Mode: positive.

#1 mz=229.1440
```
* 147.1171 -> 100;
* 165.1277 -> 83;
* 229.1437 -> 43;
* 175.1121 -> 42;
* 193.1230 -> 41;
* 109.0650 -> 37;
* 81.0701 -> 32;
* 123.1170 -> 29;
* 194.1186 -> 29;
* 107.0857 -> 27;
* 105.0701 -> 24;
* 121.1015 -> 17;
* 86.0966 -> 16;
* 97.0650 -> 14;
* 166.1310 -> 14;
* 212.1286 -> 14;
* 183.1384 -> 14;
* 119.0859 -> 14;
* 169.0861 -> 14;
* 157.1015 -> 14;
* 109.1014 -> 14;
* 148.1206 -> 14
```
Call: Mass differences fit 2 H2O to 193.1230, CH2O2 to 183.1384, 3 H2O to 175.1121, CH2O2 + H2O to 165.1277. By mass alone: 165.1277 C11H17O+, 123.1170 C9H15+, 121.1015 C9H13+, 109.1014 C8H13+, 109.0650 C7H9O+, 107.0857 C8H11+, 97.0650 C6H9O+, 86.0966 C5H12N+, 81.0701 C6H9+. Often a marker: 86.0966 (leucine or isoleucine immonium); isomers are possible. No confident formula. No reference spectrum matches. tR 3.0 min.

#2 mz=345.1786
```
* 327.1681 -> 100 C17H24N2NaO3+;
* 345.1788 -> 71 precursor;
* 137.0602 -> 30 C8H9O2+;
* 190.0844 -> 28 C9H13NNaO2+;
* 328.1721 -> 21;
* 100.0757 -> 19 C5H10NO+;
* 163.0754 -> 14 C10H11O2+;
* 178.0843 -> 12 C8H13NNaO2+;
* 202.0846 -> 11 C10H13NNaO2+;
* 133.0653 -> 9 C9H9O+;
* 251.0703 -> 8;
* 147.0444 -> 8 C9H7O2+;
* 327.0985 -> 7;
* 91.8889 -> 7;
* 81.0701 -> 6 C6H9+;
* 229.0496 -> 6;
* 109.0652 -> 5 C7H9O+;
* 86.0967 -> 5 C5H12N+;
* 135.0808 -> 4 C9H11O+;
* 223.0756 -> 4;
* 105.0698 -> 4;
* 123.0445 -> 4
```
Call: Tentative composition C17H26N2NaO4+. A better scan would help confirm this. tR 3.1 min.

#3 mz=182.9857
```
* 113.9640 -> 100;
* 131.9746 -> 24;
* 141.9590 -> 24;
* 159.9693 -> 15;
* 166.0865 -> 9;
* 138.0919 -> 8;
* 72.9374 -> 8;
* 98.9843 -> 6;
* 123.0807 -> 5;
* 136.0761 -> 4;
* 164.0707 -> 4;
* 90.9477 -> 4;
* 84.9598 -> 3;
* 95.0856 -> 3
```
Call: Likely inorganic or metal-containing ion. tR 3.0 min.

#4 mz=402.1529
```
* 120.0658 -> 100 C4H10NO3+;
* 86.0965 -> 41 C5H12N+;
* 402.1528 -> 37 precursor;
* 74.0603 -> 36 C3H8NO+;
* 102.0551 -> 35 C4H8NO2+;
* 175.0249 -> 18 C6H7O6+;
* 56.0500 -> 12 C3H6N+;
* 70.0655 -> 12 C4H8N+;
* 126.0917 -> 8 C7H12NO+;
* 72.0811 -> 7 C4H10N+;
* 199.1448 -> 7;
* 91.8893 -> 5;
* 258.1130 -> 5 C15H16NO3+;
* 147.0298 -> 4 C5H7O5+;
* 246.1156 -> 4;
* 199.1809 -> 4;
* 276.1230 -> 4 C15H18NO4+;
* 227.1763 -> 4;
* 221.0660 -> 4;
* 159.0917 -> 4;
* 116.0706 -> 4;
* 245.1844 -> 4
```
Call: Tentative composition C19H25NNaO7+. This ion alone may not settle the call. tR 2.8 min.

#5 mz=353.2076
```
* 289.1548 -> 100 C16H21N2O3+;
* 150.0553 -> 46 C8H8NO2+;
* 152.0709 -> 44 C8H10NO2+;
* 307.1655 -> 36 C16H23N2O4+;
* 138.0918 -> 35 C8H12NO+;
* 126.0917 -> 24 C7H12NO+;
* 164.0708 -> 23 C9H10NO2+;
* 122.0603 -> 23 C7H8NO+;
* 140.1074 -> 20 C8H14NO+;
* 290.1580 -> 19;
* 272.1285 -> 18 C16H18NO3+;
* 290.1416 -> 14;
* 97.0649 -> 14 C6H9O+;
* 291.1710 -> 13 C16H23N2O3+;
* 182.0818 -> 11 C9H12NO3+;
* 108.0446 -> 11 C6H6NO+;
* 195.1503 -> 11 C11H19N2O+;
* 196.0974 -> 10 C10H14NO3+;
* 124.0760 -> 9 C7H10NO+;
* 244.1335 -> 8 C15H18NO2+;
* 353.2073 -> 8 precursor;
* 166.0866 -> 7 C9H12NO2+
```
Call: Tentative composition C18H29N2O5+. tR 3.0 min.

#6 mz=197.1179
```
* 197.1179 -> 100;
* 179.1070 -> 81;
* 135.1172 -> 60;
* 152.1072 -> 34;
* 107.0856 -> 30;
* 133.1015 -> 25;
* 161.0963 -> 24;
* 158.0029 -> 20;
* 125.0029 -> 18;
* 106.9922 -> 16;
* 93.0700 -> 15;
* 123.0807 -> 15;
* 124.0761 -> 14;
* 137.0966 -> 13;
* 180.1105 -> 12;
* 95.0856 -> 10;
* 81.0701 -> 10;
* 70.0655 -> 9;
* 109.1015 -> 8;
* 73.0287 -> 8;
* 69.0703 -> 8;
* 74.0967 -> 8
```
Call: Mass differences fit H2O to 179.1070, 2 H2O to 161.0963, C2H4O2 to 137.0966, CH2O2 + H2O to 133.1015. By mass alone: 152.1072 C9H14NO+, 137.0966 C9H13O+, 135.1172 C10H15+, 133.1015 C10H13+, 124.0761 C7H10NO+, 123.0807 C8H11O+, 109.1015 C8H13+, 107.0856 C8H11+, 95.0856 C7H11+, 93.0700 C7H9+, 81.0701 C6H9+, 74.0967 C4H12N+, 73.0287 C3H5O2+, 69.0703 C5H9+. No confident formula. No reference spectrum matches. tR 2.9 min.

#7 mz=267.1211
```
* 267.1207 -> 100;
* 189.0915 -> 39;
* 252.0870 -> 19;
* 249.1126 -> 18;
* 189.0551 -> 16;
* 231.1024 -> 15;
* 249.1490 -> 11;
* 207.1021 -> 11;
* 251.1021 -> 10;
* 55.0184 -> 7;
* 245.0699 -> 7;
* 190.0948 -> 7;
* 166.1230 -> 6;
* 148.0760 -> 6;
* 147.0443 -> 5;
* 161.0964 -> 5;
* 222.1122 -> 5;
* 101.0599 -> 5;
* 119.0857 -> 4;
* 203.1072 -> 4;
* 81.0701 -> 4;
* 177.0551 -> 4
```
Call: Tentative composition C12H20NaO5+. This ion alone may not settle the call. tR 3.0 min.

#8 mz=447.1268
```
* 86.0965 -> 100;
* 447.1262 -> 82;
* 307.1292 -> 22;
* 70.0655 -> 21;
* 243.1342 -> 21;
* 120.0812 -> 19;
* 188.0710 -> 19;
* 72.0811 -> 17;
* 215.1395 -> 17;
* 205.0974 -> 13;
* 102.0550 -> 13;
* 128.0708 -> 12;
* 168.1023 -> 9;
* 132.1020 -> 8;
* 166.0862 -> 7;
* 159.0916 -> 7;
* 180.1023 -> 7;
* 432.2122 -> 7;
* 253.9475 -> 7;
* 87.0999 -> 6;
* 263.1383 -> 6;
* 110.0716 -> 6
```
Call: By mass alone: 168.1023 C9H14NO2+, 159.0916 C10H11N2+, 132.1020 C6H14NO2+, 128.0708 C6H10NO2+, 120.0812 C8H10N+, 110.0716 C5H8N3+, 102.0550 C4H8NO2+, 86.0965 C5H12N+, 72.0811 C4H10N+, 70.0655 C4H8N+. Often a marker: 120.0812 (phenylalanine immonium), 86.0965 (leucine or isoleucine immonium), 70.0655 (proline immonium); isomers are possible. No confident formula. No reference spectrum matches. tR 2.8 min.

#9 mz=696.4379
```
* 89.0598 -> 100 C4H9O2+;
* 133.0863 -> 48 C6H13O3+;
* 87.0442 -> 16 C4H7O2+;
* 177.1124 -> 9 C8H17O4+;
* 90.0632 -> 5;
* 134.0894 -> 4;
* 131.0707 -> 3
```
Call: Likely HO-PEG15-OH, OCCOCCOCCOCCOCCOCCOCCOCCOCCOCCOCCOCCOCCOCCOCCO (C30H62O16, [M+NH4]+). Class: Organooxygen compounds. tR 2.9 min.
Ranked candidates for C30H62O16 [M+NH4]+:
HO-PEG15-OH, OCCOCCOCCOCCOCCOCCOCCOCCOCCOCCOCCOCCOCCOCCOCCO 89%
not listed 11%

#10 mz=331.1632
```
* 331.1632 -> 100 precursor;
* 206.0789 -> 6 C9H13NNaO3+;
* 149.0599 -> 6 C9H9O2+;
* 123.0443 -> 4 C7H7O2+;
* 86.0966 -> 4 C5H12N+;
* 107.0493 -> 3 C7H7O+;
* 169.0861 -> 2 C9H13O3+;
* 70.0655 -> 2 C4H8N+;
* 91.8881 -> 2;
* 84.0809 -> 2 C5H10N+;
* 95.0856 -> 2 C7H11+;
* 301.0354 -> 2;
* 295.0973 -> 2;
* 172.1335 -> 2 C9H18NO2+;
* 96.0444 -> 1 C5H6NO+;
* 162.0548 -> 1 C9H8NO2+;
* 173.1295 -> 1;
* 69.0704 -> 1 C5H9+;
* 291.2845 -> 1;
* 121.0648 -> 1 C8H9O+;
* 297.1120 -> 1;
* 94.8927 -> 1
```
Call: C16H24N2NaO4+; most likely C16H24N2O4 as [M+Na]+. No structure assigned. A better scan would help confirm this. tR 3.0 min.

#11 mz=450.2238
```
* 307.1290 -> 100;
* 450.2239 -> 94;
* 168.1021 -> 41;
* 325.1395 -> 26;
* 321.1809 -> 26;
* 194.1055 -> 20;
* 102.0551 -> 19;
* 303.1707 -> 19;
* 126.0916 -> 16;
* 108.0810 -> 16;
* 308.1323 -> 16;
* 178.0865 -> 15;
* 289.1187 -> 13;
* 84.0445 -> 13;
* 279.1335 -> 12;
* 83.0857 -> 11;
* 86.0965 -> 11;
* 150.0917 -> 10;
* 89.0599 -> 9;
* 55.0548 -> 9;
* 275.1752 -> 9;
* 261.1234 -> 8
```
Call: Mass differences fit C5H7NO3 to 321.1809. Formula candidates: C22H32N3O7+, score 0.89. If right, neutral C22H31N3O7, [M+H]+. Under C22H32N3O7+: fragments: 325.1395 C15H21N2O6+, 321.1809 C17H25N2O4+, 307.1290 C15H19N2O5+, 303.1707 C17H23N2O3+, 289.1187 C15H17N2O4+, 279.1335 C14H19N2O4+, 275.1752 C16H23N2O2+, 261.1234 C14H17N2O3+, 178.0865 C10H12NO2+, 168.1021 C9H14NO2+, 150.0917 C9H12NO+, 126.0916 C7H12NO+, 108.0810 C7H10N+, 102.0551 C4H8NO2+, 89.0599 C4H9O2+, 86.0965 C5H12N+, 84.0445 C4H6NO+, 83.0857 C6H11+, 55.0548 C4H7+. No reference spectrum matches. tR 2.9 min.

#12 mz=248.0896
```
* 248.0894 -> 100 precursor;
* 119.0858 -> 34 C9H11+;
* 124.0873 -> 14;
* 157.1013 -> 5;
* 143.0859 -> 4;
* 135.1171 -> 4 C10H15+;
* 204.1023 -> 4;
* 185.1329 -> 4;
* 81.0700 -> 4 C6H9+;
* 93.0700 -> 3 C7H9+;
* 115.0755 -> 3 C6H11O2+;
* 139.0757 -> 3 C8H11O2+;
* 187.0868 -> 3;
* 213.1122 -> 3;
* 97.0648 -> 2 C6H9O+;
* 107.0856 -> 2 C8H11+;
* 115.0391 -> 2 C5H7O3+;
* 153.0909 -> 2 C9H13O2+;
* 120.0892 -> 2;
* 87.0441 -> 2 C4H7O2+;
* 224.9277 -> 2;
* 133.1015 -> 2 C10H13+
```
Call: C11H15NNaO4+; most likely C11H15NO4 as [M+Na]+. No structure assigned. This ion alone may not settle the call. tR 2.8 min.

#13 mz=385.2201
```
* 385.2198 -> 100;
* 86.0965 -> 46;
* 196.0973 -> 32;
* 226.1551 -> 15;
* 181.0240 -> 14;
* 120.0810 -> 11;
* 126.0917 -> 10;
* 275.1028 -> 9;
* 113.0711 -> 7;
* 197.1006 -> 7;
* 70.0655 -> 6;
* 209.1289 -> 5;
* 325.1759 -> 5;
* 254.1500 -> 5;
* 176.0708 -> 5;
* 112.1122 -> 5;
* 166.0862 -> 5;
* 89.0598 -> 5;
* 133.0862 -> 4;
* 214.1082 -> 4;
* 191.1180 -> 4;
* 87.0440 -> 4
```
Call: By mass alone: 133.0862 C6H13O3+, 126.0917 C7H12NO+, 120.0810 C8H10N+, 113.0711 C5H9N2O+, 112.1122 C7H14N+, 89.0598 C4H9O2+, 87.0440 C4H7O2+, 86.0965 C5H12N+, 70.0655 C4H8N+. Often a marker: 120.0810 (phenylalanine immonium), 86.0965 (leucine or isoleucine immonium); isomers are possible. No confident formula. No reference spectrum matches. tR 2.9 min.

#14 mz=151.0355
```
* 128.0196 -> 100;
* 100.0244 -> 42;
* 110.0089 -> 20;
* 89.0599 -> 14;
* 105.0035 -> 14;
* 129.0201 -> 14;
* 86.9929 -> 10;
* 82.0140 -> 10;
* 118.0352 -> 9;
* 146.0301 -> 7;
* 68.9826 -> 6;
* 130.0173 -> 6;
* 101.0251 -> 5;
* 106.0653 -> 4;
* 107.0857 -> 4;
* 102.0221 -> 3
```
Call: Likely magnesium adduct ion: MgC5H7N2O2+. tR 3.1 min.

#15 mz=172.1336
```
* 83.0857 -> 100 C6H11+;
* 98.0965 -> 86 C6H12N+;
* 126.0917 -> 80 C7H12NO+;
* 156.1021 -> 73 C8H14NO2+;
* 109.1014 -> 65 C8H13+;
* 55.0548 -> 60 C4H7+;
* 127.1121 -> 55 C8H15O+;
* 148.9772 -> 41;
* 172.1337 -> 38 precursor;
* 100.1122 -> 37 C6H14N+;
* 89.0710 -> 36;
* 72.0447 -> 33 C3H6NO+;
* 130.9667 -> 29;
* 150.0145 -> 24;
* 67.0546 -> 21 C5H7+;
* 99.0806 -> 19 C6H11O+;
* 95.0856 -> 17 C7H11+;
* 97.0649 -> 17 C6H9O+;
* 122.0194 -> 14;
* 84.0890 -> 12;
* 132.0038 -> 11;
* 81.0702 -> 11 C6H9+
```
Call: C9H18NO2+; most likely C9H17NO2 as [M+H]+. No structure assigned. tR 3.1 min.

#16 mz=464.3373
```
* 86.0965 -> 100 C5H12N+;
* 446.3267 -> 26 C27H44NO4+;
* 120.0810 -> 12 C8H10N+;
* 447.3295 -> 10;
* 128.0710 -> 9 C6H10NO2+;
* 279.1700 -> 8;
* 141.0663 -> 7;
* 166.0865 -> 7 C9H12NO2+;
* 87.0999 -> 6;
* 70.0655 -> 6 C4H8N+;
* 300.1554 -> 5;
* 187.0718 -> 5;
* 159.0766 -> 4;
* 201.1239 -> 4;
* 72.0811 -> 3
```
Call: C27H46NO5+; most likely C27H45NO5 as [M+H]+. No structure assigned. tR 2.8 min.
Ranked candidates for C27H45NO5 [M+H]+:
CC1CCC2N(C1)CC1C(C(O)CC3(O)C1CC1C3CC(O)C3CC(O)CCC31C)C2(C)O 18%
not listed 82%

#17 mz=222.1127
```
* 148.0760 -> 100 C9H10NO+;
* 120.0810 -> 13 C8H10N+;
* 149.0794 -> 11;
* 155.9749 -> 7;
* 141.9590 -> 7;
* 222.1127 -> 5 precursor;
* 166.0864 -> 5 C9H12NO2+;
* 113.9639 -> 5;
* 159.9695 -> 5;
* 200.9730 -> 5;
* 196.0976 -> 4 C10H14NO3+;
* 177.9568 -> 4;
* 57.0340 -> 3
```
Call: C12H16NO3+; most likely C12H15NO3 as [M+H]+. No structure assigned. tR 3.0 min.

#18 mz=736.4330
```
* 89.0598 -> 100 C4H9O2+;
* 133.0863 -> 51 C6H13O3+;
* 87.0442 -> 26 C4H7O2+;
* 99.0441 -> 25 C5H7O2+;
* 155.0704 -> 16 C8H11O3+;
* 69.0338 -> 12 C4H5O+;
* 111.0442 -> 10 C6H7O2+;
* 177.1128 -> 9 C8H17O4+;
* 125.0599 -> 8 C7H9O2+;
* 131.0706 -> 6 C6H11O3+;
* 83.0494 -> 6 C5H7O+;
* 95.0492 -> 4 C6H7O+;
* 173.0814 -> 4 C8H13O4+;
* 90.0631 -> 4;
* 73.0651 -> 4;
* 137.0602 -> 4;
* 70.0655 -> 4;
* 129.0549 -> 3
```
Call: C32H66NO17+; most likely C32H62O17 as [M+NH4]+. No structure assigned. tR 2.9 min.
Ranked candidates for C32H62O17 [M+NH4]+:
OCCOCCOCCOCCOCCOCCOCCOC1COC2C(OCCOCCOCCOCCOCCOCCO)COC12 (in silico) 12%
not listed 88%

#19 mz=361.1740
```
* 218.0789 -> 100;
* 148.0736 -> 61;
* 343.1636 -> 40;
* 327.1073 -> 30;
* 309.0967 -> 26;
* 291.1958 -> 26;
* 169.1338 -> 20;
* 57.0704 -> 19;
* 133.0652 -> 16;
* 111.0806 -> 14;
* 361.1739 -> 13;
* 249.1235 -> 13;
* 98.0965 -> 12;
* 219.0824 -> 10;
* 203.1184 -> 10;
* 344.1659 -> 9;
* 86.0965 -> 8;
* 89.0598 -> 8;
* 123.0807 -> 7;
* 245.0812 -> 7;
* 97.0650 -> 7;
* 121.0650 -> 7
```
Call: Mass differences fit H2O to 343.1636. By mass alone: 169.1338 C9H17N2O+, 123.0807 C8H11O+, 121.0650 C8H9O+, 111.0806 C7H11O+, 98.0965 C6H12N+, 97.0650 C6H9O+, 89.0598 C4H9O2+, 86.0965 C5H12N+, 57.0704 C4H9+. Formula candidates: C17H26N2NaO5+, score 0.11. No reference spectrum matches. tR 2.9 min.

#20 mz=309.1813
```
* 126.0917 -> 100 C7H12NO+;
* 291.1704 -> 53 C16H23N2O3+;
* 83.0857 -> 35 C6H11+;
* 166.0865 -> 32 C9H12NO2+;
* 55.0548 -> 19 C4H7+;
* 309.1818 -> 14 precursor;
* 292.1743 -> 10;
* 127.0950 -> 8;
* 292.1526 -> 7;
* 184.0973 -> 4;
* 167.0900 -> 4;
* 138.0918 -> 4;
* 165.0742 -> 3
```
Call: The ion is C16H25N2O4+. A better scan would help confirm this. tR 2.9 min.

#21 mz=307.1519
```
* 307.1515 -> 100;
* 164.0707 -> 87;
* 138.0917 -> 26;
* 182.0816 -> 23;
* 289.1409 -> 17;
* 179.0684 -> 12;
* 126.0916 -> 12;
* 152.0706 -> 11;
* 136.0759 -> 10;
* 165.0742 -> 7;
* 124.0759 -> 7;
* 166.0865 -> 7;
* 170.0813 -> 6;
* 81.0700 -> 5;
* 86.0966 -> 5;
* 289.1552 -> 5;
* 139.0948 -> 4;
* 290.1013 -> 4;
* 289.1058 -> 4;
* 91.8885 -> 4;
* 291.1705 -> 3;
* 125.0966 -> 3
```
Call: Tentative composition C15H24NaO5+. This ion alone may not settle the call. Some main peaks are unassigned, so the spectrum may be mixed. tR 2.8 min.

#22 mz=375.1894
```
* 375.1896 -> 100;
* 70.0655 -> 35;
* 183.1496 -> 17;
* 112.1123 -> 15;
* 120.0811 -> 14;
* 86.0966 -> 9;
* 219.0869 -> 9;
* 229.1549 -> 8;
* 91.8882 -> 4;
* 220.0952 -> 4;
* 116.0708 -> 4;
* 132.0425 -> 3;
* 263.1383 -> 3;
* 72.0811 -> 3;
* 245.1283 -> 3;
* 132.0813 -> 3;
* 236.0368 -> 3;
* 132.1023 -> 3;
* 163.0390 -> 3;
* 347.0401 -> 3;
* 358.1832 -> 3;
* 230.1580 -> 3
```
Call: By mass alone: 132.1023 C6H14NO2+, 132.0813 C9H10N+, 120.0811 C8H10N+, 116.0708 C5H10NO2+, 112.1123 C7H14N+, 86.0966 C5H12N+, 72.0811 C4H10N+, 70.0655 C4H8N+. Often a marker: 120.0811 (phenylalanine immonium), 86.0966 (leucine or isoleucine immonium), 70.0655 (proline immonium); isomers are possible. No confident formula. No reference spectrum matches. tR 3.0 min.
